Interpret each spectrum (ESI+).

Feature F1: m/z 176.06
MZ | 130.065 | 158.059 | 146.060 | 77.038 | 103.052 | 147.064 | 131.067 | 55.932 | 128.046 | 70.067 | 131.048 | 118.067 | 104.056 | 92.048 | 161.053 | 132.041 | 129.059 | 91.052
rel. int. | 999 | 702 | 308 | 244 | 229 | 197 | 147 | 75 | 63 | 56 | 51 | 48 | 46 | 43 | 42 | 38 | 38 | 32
Reads as inorganic or metal-containing ion. This scan alone may not settle the call. Observed at 2.1 min.

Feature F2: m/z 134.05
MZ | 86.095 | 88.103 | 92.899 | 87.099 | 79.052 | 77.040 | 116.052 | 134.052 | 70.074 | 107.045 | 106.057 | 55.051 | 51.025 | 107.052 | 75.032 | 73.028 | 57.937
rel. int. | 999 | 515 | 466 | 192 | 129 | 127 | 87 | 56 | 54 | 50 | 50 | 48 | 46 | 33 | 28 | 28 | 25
Reads as inorganic or metal-containing ion. This scan alone may not settle the call. Observed at 2.1 min.

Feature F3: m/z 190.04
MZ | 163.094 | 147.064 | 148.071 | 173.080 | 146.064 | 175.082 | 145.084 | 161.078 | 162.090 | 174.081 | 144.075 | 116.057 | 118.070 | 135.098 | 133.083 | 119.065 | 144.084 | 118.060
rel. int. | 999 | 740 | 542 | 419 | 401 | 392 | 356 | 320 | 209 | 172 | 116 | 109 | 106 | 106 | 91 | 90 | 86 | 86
Reads as inorganic or metal-containing ion. This scan alone may not settle the call. Observed at 2.3 min.

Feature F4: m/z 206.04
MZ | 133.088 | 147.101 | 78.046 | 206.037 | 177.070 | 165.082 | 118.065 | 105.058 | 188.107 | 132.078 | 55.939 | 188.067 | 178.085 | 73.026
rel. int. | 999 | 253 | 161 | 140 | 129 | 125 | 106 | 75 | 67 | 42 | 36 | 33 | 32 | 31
Reads as inorganic or metal-containing ion. This scan alone may not settle the call. Observed at 2.3 min.

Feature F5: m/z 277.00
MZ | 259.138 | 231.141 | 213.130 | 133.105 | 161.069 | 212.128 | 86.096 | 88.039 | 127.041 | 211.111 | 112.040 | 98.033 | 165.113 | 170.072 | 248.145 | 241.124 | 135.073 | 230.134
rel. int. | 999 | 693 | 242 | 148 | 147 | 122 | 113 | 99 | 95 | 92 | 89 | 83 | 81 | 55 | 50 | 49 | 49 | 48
Reads as inorganic or metal-containing ion. This scan alone may not settle the call. Observed at 2.3 min.

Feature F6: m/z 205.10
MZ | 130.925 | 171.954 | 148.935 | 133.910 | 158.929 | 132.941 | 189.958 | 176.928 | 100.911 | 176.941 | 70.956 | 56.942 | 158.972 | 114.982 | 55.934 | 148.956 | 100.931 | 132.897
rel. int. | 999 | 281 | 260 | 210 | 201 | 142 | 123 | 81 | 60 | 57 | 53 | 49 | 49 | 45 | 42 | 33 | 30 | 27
Reads as inorganic or metal-containing ion. Observed at 2.3 min.

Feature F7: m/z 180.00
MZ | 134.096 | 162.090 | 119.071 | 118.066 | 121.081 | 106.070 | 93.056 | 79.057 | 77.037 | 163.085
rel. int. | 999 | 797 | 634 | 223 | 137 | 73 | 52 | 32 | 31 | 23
Reads as inorganic or metal-containing ion. This scan alone may not settle the call. Observed at 2.4 min.

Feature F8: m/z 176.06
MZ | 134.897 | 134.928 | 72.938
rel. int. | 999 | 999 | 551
Reads as inorganic or metal-containing ion. This scan alone may not settle the call. Observed at 2.4 min.

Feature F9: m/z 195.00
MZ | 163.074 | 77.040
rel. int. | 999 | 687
Reads as inorganic or metal-containing ion. This scan alone may not settle the call. Observed at 2.5 min.

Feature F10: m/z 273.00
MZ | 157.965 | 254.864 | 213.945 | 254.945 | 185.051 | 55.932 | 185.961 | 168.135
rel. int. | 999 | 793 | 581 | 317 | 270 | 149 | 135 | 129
Reads as inorganic or metal-containing ion. This scan alone may not settle the call. Observed at 2.5 min.

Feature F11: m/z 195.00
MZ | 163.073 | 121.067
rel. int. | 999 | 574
Reads as inorganic or metal-containing ion. This scan alone may not settle the call. Observed at 2.5 min.

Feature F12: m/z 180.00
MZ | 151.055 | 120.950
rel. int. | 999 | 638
Reads as inorganic or metal-containing ion. This scan alone may not settle the call. Observed at 2.6 min.

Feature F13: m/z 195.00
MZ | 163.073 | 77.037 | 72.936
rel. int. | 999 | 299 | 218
Reads as inorganic or metal-containing ion. This scan alone may not settle the call. Observed at 2.6 min.

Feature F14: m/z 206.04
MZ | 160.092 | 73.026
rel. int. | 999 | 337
Reads as inorganic or metal-containing ion. This scan alone may not settle the call. Observed at 2.6 min.

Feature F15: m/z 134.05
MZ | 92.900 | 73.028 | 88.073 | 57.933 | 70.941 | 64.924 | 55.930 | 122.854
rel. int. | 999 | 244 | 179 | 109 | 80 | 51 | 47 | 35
Reads as inorganic or metal-containing ion. This scan alone may not settle the call. Observed at 2.7 min.

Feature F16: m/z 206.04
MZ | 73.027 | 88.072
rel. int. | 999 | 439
Reads as inorganic or metal-containing ion. This scan alone may not settle the call. Observed at 2.7 min.

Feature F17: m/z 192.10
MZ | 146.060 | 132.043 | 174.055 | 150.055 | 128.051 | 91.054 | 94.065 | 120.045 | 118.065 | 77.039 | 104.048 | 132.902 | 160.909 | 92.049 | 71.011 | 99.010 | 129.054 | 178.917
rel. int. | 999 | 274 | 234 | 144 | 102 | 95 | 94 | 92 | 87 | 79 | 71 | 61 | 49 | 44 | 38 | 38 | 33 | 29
Reads as inorganic or metal-containing ion. This scan alone may not settle the call. Observed at 2.7 min.

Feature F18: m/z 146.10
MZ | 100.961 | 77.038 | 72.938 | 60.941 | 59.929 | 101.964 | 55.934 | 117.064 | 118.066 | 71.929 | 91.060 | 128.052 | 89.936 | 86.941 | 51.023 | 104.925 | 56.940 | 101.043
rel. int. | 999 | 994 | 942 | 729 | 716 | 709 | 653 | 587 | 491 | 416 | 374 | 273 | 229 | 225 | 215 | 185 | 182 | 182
Reads as inorganic or metal-containing ion. This scan alone may not settle the call. Observed at 2.7 min.

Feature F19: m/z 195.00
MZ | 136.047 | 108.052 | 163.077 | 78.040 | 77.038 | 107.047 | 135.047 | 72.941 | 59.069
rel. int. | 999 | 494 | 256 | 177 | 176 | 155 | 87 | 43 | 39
Reads as inorganic or metal-containing ion. This scan alone may not settle the call. Observed at 2.8 min.

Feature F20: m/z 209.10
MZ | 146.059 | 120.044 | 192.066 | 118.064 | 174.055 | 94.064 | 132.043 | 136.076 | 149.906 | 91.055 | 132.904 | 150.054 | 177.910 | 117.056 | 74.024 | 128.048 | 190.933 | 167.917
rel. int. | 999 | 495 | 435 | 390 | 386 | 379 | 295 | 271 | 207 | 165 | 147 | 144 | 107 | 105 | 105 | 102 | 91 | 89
Reads as inorganic or metal-containing ion. This scan alone may not settle the call. Observed at 2.8 min.

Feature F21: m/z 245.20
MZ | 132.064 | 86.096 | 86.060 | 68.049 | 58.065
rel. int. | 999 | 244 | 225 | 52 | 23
Reads as inorganic or metal-containing ion. This scan alone may not settle the call. Observed at 2.8 min.

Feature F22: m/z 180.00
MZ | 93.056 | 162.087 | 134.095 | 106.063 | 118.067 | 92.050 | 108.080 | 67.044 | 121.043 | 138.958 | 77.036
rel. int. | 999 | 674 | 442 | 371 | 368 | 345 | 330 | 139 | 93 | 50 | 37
Reads as inorganic or metal-containing ion. This scan alone may not settle the call. Observed at 2.8 min.

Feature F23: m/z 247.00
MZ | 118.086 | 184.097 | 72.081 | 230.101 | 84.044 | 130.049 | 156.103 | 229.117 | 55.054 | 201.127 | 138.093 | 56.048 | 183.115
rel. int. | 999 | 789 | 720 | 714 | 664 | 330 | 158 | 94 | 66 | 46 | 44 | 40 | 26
Reads as inorganic or metal-containing ion. This scan alone may not settle the call. Observed at 2.8 min.

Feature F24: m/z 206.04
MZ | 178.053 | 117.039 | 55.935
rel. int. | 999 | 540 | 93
Reads as inorganic or metal-containing ion. This scan alone may not settle the call. Observed at 2.9 min.

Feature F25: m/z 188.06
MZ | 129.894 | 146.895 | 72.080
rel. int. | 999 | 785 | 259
Reads as inorganic or metal-containing ion. This scan alone may not settle the call. Observed at 2.9 min.

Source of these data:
Sample origin: Mus musculus
Mass spectrometer: ABI Sciex 5600 TripleTOF
This injection: material: serum; treatment: none (chow diet); genotype: Ahr knockout (Ahr-/-); chromatography: Reversed phase; ACQUITY UPLC BEH C18 (100 x 2.1mm,1.7um)
Title: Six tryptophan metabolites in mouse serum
